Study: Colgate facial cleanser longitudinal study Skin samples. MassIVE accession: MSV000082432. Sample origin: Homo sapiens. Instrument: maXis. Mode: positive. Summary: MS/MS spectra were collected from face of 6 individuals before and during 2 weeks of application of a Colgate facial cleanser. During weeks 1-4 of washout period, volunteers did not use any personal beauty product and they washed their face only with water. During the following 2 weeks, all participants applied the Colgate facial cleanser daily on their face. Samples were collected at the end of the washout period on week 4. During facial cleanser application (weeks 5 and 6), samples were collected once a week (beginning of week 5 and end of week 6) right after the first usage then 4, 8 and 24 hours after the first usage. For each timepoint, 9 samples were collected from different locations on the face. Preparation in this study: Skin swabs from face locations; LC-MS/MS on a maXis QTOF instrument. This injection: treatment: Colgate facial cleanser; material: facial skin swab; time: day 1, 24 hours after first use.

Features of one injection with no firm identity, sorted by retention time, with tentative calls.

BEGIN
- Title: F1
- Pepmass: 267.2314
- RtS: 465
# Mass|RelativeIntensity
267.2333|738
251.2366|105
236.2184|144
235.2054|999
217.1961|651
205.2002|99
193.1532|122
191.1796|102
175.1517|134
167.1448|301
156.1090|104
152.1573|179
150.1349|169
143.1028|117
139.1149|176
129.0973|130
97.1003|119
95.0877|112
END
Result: Tentatively the lipid FA 16:2 methyl ester (C17H30O2, [M+H]+). (p = 0.63).
Assigned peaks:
- 97.1003 C7H13+
- 191.1796 C14H23+
- 217.1961 C16H25+
- 235.2054 C16H27O+
- 267.2333 precursor

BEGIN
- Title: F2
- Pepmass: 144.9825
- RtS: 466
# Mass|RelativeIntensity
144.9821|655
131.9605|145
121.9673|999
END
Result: Tentative composition C5H2N2NaS+. This scan alone may not settle the call. Much of the strong signal is not assigned to this ion.

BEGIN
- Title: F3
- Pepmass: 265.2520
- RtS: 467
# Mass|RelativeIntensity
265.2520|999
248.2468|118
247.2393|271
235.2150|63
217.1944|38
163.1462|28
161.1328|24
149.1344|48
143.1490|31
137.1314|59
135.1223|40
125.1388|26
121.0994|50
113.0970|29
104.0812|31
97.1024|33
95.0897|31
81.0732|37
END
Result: Ion formula C18H33O+; adduct and structure open.

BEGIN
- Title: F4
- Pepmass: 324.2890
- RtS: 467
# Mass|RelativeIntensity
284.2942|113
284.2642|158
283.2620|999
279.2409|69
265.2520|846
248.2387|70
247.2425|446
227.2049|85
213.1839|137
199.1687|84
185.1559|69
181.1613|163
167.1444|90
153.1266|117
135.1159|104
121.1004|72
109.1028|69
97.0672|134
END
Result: Tentative composition C20H38NO2+. (p = 0.64).
Assigned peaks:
- 121.1004 C9H13+
- 135.1159 C10H15+
- 153.1266 C10H17O+
- 167.1444 C11H19O+
- 199.1687 C12H23O2+
- 213.1839 C13H25O2+
- 247.2425 C18H31+
- 248.2387 C17H30N+
- 265.2520 C18H33O+
- 283.2620 C18H35O2+

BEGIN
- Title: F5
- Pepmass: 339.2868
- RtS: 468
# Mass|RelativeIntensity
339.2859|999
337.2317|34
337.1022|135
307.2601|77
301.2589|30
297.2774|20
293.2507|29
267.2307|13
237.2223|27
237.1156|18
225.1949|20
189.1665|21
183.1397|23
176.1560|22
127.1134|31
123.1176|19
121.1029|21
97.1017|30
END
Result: Losses from the precursor: CH4O to 307.2601, C2H2O to 297.2774. Small ions: 123.1176 C9H15+, 97.1017 C7H13+.

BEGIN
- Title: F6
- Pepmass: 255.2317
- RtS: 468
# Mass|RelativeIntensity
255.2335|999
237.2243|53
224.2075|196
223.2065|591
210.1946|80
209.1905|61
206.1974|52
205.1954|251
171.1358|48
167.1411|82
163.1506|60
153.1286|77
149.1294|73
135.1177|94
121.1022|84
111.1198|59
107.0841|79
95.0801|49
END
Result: Ion formula C16H31O2+; adduct and structure open. This scan alone may not settle the call. (p = 0.96).
Assigned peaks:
- 121.1022 C9H13+
- 135.1177 C10H15+
- 153.1286 C10H17O+
- 205.1954 C15H25+
- 209.1905 C14H25O+
- 223.2065 C15H27O+
- 255.2335 precursor

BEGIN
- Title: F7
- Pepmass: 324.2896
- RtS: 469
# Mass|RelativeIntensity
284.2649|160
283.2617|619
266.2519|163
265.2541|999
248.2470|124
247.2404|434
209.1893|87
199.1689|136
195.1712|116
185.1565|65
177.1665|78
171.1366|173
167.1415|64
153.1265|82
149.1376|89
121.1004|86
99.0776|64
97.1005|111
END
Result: Tentative composition C20H38NO2+. (p = 0.64).
Assigned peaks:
- 97.1005 C7H13+
- 121.1004 C9H13+
- 153.1265 C10H17O+
- 199.1689 C12H23O2+
- 209.1893 C14H25O+
- 247.2404 C18H31+
- 265.2541 C18H33O+
- 283.2617 C18H35O2+

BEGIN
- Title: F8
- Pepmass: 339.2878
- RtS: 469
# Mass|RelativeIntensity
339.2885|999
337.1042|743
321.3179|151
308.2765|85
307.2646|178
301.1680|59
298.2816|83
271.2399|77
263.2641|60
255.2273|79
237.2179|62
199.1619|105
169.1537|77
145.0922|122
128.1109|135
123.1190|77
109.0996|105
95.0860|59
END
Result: Tentative composition C21H39O3+. This scan alone may not settle the call.

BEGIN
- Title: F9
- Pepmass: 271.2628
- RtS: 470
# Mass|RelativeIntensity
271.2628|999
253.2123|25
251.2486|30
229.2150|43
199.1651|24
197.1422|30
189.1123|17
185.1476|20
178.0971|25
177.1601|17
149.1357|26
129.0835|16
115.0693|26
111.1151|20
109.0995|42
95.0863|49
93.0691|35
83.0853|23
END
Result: Likely formula C17H34O2 ([M+H]+, ion C17H35O2+).

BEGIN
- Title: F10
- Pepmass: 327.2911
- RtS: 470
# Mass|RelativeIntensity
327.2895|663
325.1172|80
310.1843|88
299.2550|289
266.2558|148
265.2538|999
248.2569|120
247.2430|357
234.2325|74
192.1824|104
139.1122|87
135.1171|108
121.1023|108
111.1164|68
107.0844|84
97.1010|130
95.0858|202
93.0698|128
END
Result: Tentative composition C20H39O3+. (p = 0.58).
Assigned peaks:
- 93.0698 C7H9+
- 95.0858 C7H11+
- 97.1010 C7H13+
- 107.0844 C8H11+
- 111.1164 C8H15+
- 121.1023 C9H13+
- 135.1171 C10H15+
- 139.1122 C9H15O+
- 247.2430 C18H31+
- 265.2538 C18H33O+
- 327.2895 precursor

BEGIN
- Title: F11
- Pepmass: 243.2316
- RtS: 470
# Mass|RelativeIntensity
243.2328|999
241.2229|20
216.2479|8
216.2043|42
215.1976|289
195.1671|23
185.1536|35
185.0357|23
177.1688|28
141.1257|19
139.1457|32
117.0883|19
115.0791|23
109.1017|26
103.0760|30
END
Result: Likely formula C15H30O2 ([M+H]+, ion C15H31O2+).

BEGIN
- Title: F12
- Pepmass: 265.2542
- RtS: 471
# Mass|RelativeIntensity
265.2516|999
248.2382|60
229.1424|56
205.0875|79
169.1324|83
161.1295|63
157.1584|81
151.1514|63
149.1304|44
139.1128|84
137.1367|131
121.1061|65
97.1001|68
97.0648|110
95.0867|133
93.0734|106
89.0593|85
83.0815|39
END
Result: Tentative composition C18H33O+. This scan alone may not settle the call.

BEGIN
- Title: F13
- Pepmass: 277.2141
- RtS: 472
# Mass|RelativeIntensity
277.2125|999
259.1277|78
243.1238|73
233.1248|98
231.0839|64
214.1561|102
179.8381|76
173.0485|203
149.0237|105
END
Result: Ion formula C16H30NaO2+; adduct and structure open. This ion alone may not settle the call.

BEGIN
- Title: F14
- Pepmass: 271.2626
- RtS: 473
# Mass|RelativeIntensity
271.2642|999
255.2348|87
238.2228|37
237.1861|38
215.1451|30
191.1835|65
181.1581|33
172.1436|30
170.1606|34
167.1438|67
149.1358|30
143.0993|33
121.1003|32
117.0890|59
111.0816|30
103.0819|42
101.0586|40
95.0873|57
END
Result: Tentative composition C17H35O2+.

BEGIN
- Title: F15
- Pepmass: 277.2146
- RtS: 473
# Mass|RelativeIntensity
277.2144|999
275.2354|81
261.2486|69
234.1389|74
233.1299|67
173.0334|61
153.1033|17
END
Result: Ion formula C16H30NaO2+; adduct and structure open. This ion alone may not settle the call.

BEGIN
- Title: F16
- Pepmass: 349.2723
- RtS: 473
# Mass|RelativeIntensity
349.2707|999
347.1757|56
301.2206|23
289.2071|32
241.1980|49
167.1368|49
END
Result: Tentative composition C20H38NaO3+. This ion alone may not settle the call.

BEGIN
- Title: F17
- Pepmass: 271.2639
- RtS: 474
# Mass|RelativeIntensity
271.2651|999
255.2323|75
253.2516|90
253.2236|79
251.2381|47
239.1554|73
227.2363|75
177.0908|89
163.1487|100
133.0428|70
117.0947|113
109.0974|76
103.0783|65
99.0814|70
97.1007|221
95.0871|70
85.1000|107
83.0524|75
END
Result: Tentatively the lipid FA 17:0 (C17H34O2, [M+H]+).

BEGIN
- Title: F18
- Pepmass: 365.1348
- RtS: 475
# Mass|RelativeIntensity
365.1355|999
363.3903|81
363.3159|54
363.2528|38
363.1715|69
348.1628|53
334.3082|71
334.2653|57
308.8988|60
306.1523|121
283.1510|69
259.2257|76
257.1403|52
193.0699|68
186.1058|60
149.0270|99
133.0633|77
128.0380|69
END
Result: Tentative composition C20H22NaO5+. This scan alone may not settle the call.

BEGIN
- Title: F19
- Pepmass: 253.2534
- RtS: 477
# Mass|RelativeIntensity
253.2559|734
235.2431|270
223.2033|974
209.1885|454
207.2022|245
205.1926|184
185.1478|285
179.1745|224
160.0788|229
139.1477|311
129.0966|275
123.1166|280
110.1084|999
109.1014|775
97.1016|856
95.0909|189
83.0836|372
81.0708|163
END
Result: Losses from the precursor: H2O to 235.2431. Small ions: 139.1477 C10H19+, 109.1014 C8H13+, 97.1016 C7H13+, 81.0708 C6H9+.

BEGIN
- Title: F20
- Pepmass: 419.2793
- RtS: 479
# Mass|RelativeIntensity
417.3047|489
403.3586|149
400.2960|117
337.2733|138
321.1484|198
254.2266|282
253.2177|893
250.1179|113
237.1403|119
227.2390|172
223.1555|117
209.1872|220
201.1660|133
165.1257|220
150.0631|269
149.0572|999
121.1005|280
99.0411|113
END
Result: Tentative composition C25H39O5+. This scan alone may not settle the call. Much of the strong signal is not assigned to this ion.

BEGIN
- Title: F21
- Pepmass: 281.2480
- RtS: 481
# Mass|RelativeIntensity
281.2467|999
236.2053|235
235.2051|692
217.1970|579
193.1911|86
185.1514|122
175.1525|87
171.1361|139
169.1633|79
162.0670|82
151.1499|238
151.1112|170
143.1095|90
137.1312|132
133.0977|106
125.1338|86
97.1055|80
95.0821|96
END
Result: Tentatively the lipid FA 16:2 ethyl ester (C18H32O2, [M+H]+).

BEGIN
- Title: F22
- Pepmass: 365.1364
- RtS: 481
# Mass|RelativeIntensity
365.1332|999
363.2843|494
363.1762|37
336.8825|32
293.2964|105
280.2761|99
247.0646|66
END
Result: Tentative composition C20H22NaO5+. This scan alone may not settle the call.

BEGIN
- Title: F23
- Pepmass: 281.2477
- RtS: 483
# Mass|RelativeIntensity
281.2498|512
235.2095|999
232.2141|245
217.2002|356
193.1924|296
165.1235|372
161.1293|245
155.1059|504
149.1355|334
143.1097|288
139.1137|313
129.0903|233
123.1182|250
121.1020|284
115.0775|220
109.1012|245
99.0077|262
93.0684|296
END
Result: Tentative composition C18H33O2+. Much of the strong signal is not assigned to this ion.

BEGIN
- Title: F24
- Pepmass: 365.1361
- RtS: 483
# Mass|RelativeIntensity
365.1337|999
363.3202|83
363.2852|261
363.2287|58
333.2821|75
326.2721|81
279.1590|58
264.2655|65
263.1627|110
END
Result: Tentative composition C20H22NaO5+. This scan alone may not settle the call.

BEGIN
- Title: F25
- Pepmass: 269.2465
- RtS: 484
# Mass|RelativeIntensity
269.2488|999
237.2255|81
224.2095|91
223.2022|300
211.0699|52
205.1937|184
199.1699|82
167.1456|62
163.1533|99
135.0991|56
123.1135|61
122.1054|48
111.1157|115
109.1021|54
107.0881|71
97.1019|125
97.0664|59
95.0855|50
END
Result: Ion formula C17H33O2+; adduct and structure open.
